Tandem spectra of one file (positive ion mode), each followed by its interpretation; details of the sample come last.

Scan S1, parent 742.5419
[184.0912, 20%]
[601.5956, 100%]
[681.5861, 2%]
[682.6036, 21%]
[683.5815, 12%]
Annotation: Ion formula probably C41H77NO8P+. This scan alone may not settle the call. Much of the strong signal is not assigned to this ion. RT = 20.1 min

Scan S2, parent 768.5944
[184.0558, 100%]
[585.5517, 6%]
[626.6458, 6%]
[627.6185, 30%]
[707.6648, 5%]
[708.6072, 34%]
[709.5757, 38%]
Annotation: Ion formula probably C44H83NO7P+. RT = 20.2 min

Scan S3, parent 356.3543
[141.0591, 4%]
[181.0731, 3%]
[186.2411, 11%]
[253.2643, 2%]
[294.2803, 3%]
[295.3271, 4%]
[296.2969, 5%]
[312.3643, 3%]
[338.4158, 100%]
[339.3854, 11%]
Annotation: Composition C22H46NO2+; not identified further. Much of the strong signal is not assigned to this ion. RT = 20.2 min

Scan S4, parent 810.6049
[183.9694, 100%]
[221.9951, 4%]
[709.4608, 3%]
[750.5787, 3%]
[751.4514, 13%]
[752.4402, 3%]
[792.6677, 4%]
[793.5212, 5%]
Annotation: Ion formula probably C46H85NO8P+. Much of the strong signal is not assigned to this ion. RT = 20.2 min

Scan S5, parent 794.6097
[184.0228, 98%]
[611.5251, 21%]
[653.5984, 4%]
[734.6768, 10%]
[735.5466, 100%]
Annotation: Ion formula probably C46H85NO7P+. This scan alone may not settle the call. RT = 20.2 min

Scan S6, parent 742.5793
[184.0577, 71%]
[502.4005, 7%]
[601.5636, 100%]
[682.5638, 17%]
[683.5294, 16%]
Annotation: Ion formula probably C42H81NO7P+. This scan alone may not settle the call. RT = 20.2 min

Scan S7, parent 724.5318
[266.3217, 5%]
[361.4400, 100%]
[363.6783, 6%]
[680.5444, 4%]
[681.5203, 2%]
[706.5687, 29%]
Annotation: Ion formula probably C41H75NO7P+. Much of the strong signal is not assigned to this ion. RT = 20.3 min

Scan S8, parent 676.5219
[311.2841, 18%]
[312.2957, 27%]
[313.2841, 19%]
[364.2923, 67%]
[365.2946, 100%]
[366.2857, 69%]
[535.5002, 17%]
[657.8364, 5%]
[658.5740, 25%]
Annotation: Ion formula probably C37H73NO7P+. What was isolated is the M+2 isotope of that ion. (p = 0.57). RT = 20.3 min

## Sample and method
Organism or sample type: Homo sapiens
MS platform: LTQ Orbitrap Velos
Material: cells
Treatment: viral protein orf8 plasmid
Time: 48 h
Strain: HEK293T
Study: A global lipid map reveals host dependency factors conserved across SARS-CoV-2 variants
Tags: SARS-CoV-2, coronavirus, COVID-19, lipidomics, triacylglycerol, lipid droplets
